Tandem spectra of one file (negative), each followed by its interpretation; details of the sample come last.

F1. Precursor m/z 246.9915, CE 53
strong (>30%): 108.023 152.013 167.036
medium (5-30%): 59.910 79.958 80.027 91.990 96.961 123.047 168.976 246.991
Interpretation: Ion C8H7O7S-, likely [M-H]- of C8H8O7S; structure open. A better scan would help confirm this. (p = 0.93). RT 195 s.
Structure candidates for C8H8O7S [M-H]-, most likely first: vanillic acid sulfateacid lactone, COc1cc(C(=O)O)ccc1OS(=O)(=O)O: 0.08 | 4-methoxy-3-(sulfooxy)benzoic acid, COc1ccc(C(=O)O)cc1OS(=O)(=O)O: 0.07 | 5-Methoxysalicylic acid sulfate, COc1ccc(OS(=O)(=O)O)c(C(=O)O)c1 (in silico): 0.03 | other: 0.82
Fragment ions: 246.991: C8H7O7S- precursor | 167.036: C8H7O4- loss of SO3 | 152.013: C7H4O4-•

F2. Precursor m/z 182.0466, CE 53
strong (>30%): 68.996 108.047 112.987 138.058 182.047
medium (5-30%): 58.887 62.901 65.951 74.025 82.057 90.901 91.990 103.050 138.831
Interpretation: Neutral losses: CO2 to 138.058, C2H2O3 to 108.047. Small ions: 74.025 C2H4NO2-. Often a marker: 74.025 (glycinate); isomers are possible. RT 216 s.

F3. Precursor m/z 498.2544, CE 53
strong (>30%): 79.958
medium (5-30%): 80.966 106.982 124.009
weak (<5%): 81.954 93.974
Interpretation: Ion C25H40NO7S-, likely [M-H]- of C25H41NO7S; structure open. (p = 0.72) The spectrum may be mixed. RT 205 s.
Structure candidates for C25H41NO7S [M-H]-, most likely first: CC(CC(=O)NCCS(=O)(=O)O)C1CCC2C3C(=O)CC4CC(O)CCC4(C)C3CC(O)C12C (in silico): 0.12 | other: 0.88
Fragment ions: 80.966: HO3S-

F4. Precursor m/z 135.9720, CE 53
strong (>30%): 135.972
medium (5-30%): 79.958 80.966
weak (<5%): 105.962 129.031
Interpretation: Reads as inorganic or metal-containing ion. A better scan would help confirm this. (p = 0.78). RT 199 s.

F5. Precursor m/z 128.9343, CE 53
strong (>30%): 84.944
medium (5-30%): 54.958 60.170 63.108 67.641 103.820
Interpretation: Reads as inorganic or metal-containing ion. A better scan would help confirm this. (p = 0.78). RT 209 s.

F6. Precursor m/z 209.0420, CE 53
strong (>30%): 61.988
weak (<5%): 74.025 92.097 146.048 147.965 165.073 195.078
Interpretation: Tentative formulas, best first: C5H9N2O7-, score 0.21. RT 215 s.

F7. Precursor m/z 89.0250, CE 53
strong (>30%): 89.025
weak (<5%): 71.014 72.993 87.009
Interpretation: Ion C3H5O3-, likely [M-H]- of C3H6O3; structure open. (p = 0.84). RT 208 s.
Structure candidates for C3H6O3 [M-H]-, most likely first: Lactic acid, CC(O)C(=O)O: 0.24 | 1,1-dihydroxypropan-2-one, CC(=O)C(O)O: 0.08 | Dihydroxyacetone, O=C(CO)CO: 0.06 | prop-2-ene-1,1,2-triol, C=C(O)C(O)O: 0.05 | 3,3-dihydroxypropanal, O=CCC(O)O: 0.04 | other: 0.53
Fragment ions: 89.025: C3H5O3- precursor | 72.993: C2HO3- loss of CH4 | 71.014: C3H3O2- loss of H2O

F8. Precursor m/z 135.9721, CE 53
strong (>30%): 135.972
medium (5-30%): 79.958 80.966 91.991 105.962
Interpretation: Reads as inorganic or metal-containing ion. A better scan would help confirm this. (p = 0.78). RT 222 s.

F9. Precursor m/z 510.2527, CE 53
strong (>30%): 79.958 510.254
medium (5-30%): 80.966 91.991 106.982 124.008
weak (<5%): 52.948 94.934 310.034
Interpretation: Ion formula probably C26H40NO7S-. (p = 0.68). RT 222 s.
Fragment ions: 510.254: C26H40NO7S- precursor | 124.008: C2H6NO3S- | 106.982: C2H3O3S- | 80.966: HO3S-

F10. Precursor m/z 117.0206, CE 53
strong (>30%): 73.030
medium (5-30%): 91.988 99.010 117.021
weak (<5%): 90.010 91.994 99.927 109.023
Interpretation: Neutral losses: CO2 to 73.030. Small ions: 73.030 C3H5O2-. RT 205 s.

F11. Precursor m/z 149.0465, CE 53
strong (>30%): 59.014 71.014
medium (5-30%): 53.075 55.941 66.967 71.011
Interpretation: Small ions: 71.014 C3H3O2-, 59.014 C2H3O2-. RT 209 s.

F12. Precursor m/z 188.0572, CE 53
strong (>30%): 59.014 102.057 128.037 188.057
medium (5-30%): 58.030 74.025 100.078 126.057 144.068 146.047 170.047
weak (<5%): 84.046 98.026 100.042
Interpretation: Neutral losses: CO2 to 144.068, C2H4O2 to 128.037, C3H2O3 to 102.057, C5H7NO3 to 59.014. Small ions: 146.047 C6H4N5-, 74.025 C2H4NO2-, 59.014 C2H3O2-, 58.030 C2H4NO-. RT 205 s.

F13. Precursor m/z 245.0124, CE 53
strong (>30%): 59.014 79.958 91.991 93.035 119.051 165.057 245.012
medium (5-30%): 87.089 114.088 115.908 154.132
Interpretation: [M-H]- of C9H10O6S; best candidate, uncertain: 3-[4-(sulfooxy)phenyl]propanoic acid, O=C(O)CCc1ccc(OS(=O)(=O)O)cc1. (p = 0.59). RT 199 s.
Structure candidates for C9H10O6S [M-H]-, most likely first: 3-[4-(sulfooxy)phenyl]propanoic acid, O=C(O)CCc1ccc(OS(=O)(=O)O)cc1: 0.59 | other: 0.41
Fragment ions: 245.012: C9H9O6S- precursor | 165.057: C9H9O3- loss of SO3 | 93.035: C6H5O- | 59.014: C2H3O2-

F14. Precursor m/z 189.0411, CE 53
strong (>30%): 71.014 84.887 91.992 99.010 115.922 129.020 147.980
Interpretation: Ion formula probably C7H9O6-. A better scan would help confirm this. Much of the strong signal is not assigned to this ion. RT 196 s.

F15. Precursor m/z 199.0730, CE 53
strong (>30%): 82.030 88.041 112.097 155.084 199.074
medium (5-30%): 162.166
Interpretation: Ion formula probably C8H11N2O4-. A better scan would help confirm this. RT 206 s.

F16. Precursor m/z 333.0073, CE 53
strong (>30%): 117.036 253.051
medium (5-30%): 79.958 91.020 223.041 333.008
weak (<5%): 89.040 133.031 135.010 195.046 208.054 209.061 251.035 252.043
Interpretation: Composition C15H9O7S-; not identified further. RT 199 s.

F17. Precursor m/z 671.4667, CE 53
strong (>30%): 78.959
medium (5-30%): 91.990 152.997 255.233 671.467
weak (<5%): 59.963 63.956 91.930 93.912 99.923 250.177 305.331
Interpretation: Ion C37H68O8P-, likely [M-H]- of C37H69O8P; structure open. Likely class: Glycerophospholipids. (p = 0.87). RT 222 s.
Fragment ions: 671.467: C37H68O8P- precursor | 255.233: C16H31O2- | 152.997: C3H6O5P- | 78.959: O3P-

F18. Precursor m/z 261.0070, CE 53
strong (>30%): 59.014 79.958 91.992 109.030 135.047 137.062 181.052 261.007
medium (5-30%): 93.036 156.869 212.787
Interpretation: Ion C9H9O7S-, likely [M-H]- of C9H10O7S; structure open. RT 196 s.

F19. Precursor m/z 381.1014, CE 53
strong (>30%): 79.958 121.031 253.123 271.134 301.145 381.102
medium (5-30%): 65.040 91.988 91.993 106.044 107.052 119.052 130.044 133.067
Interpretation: [M-H]- of C18H22O7S; best candidate, uncertain: Enterodiol sulfate, O=S(=O)(O)Oc1cccc(CC(CO)C(CO)Cc2cccc(O)c2)c1. (p = 0.54). RT 202 s.
Structure candidates for C18H22O7S [M-H]-, most likely first: Enterodiol sulfate, O=S(=O)(O)Oc1cccc(CC(CO)C(CO)Cc2cccc(O)c2)c1: 0.54 | other: 0.46
Fragment ions: 381.102: C18H21O7S- precursor | 301.145: C18H21O4- loss of SO3 | 271.134: C17H19O3- | 253.123: C17H17O2- | 65.040: C5H5-

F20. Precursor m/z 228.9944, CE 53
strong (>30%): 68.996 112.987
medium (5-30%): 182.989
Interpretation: Composition C4H3F6O4-; not identified further. Likely class: Organooxygen compounds. (p = 0.99). RT 212 s.
Fragment ions: 182.989: C3HF6O2- loss of CH2O2 | 68.996: CF3-

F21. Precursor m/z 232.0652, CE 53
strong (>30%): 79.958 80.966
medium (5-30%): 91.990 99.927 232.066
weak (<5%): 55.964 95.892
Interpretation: Tentative formulas, best first: C9H14NO4S-, score 0.61. If right, neutral C9H15NO4S, [M-H]-. RT 222 s.

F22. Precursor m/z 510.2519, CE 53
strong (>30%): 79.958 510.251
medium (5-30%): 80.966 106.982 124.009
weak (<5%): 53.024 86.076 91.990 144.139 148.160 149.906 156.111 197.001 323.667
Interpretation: Ion formula probably C26H40NO7S-. Likely class: Steroids and steroid derivatives. (p = 0.68). RT 196 s.
Fragment ions: 510.251: C26H40NO7S- precursor | 80.966: HO3S-

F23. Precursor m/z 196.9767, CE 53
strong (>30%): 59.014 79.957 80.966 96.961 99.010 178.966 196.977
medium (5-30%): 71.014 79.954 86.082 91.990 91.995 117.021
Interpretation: Neutral losses: H2O to 178.966, SO3 to 117.021. Small ions: 71.014 C3H3O2-, 59.014 C2H3O2-. RT 192 s.

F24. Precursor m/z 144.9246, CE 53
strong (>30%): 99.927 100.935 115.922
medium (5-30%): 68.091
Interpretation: Reads as inorganic or metal-containing ion. (p = 0.80). RT 193 s.

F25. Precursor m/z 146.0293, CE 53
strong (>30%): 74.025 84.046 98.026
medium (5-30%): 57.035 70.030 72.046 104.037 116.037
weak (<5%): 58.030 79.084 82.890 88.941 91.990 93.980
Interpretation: Neutral losses: CH4S to 98.026. Small ions: 84.046 C4H6NO-, 74.025 C2H4NO2-, 72.046 C3H6NO-, 70.030 C3H4NO-, 57.035 C3H5O-. Often a marker: 74.025 (glycinate); isomers are possible. The spectrum may be mixed. RT 215 s.

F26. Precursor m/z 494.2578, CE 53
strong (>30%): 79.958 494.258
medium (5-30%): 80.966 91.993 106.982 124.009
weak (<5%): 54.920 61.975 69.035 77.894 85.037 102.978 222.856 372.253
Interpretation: Ion formula probably C26H40NO6S-. Another ion of the same compound would help confirm this. (p = 0.90). RT 203 s.
Fragment ions: 494.258: C26H40NO6S- precursor | 80.966: HO3S-

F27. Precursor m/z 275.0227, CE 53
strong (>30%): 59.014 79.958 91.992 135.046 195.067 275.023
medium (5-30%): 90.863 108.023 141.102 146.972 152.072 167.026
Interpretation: Neutral losses: SO3 to 195.067. Small ions: 59.014 C2H3O2-. RT 202 s.

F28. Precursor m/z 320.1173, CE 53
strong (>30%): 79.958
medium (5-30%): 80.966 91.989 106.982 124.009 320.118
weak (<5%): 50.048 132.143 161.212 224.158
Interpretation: Tentative formulas, best first: C13H22NO6S-, score 0.42. RT 202 s.

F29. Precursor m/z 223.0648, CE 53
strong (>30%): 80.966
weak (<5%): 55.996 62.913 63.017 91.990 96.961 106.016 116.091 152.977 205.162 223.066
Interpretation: Ion C8H15O5S-, likely [M-H]- of C8H16O5S; structure open. (p = 0.81). RT 195 s.
Fragment ions: 223.066: C8H15O5S- precursor | 80.966: HO3S-

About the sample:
MS platform: Thermo Q Exactive Orbitrap
Study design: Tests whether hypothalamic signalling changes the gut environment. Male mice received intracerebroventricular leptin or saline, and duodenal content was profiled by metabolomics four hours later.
Run type: pooled QC
Sample: treatment group: Quality Control; chromatography: HILIC; Merck SeQuant ZIC-HILIC (150 x 2.1 mm, 5 µm); material: Duodenum; sample source: Quality Control
Study: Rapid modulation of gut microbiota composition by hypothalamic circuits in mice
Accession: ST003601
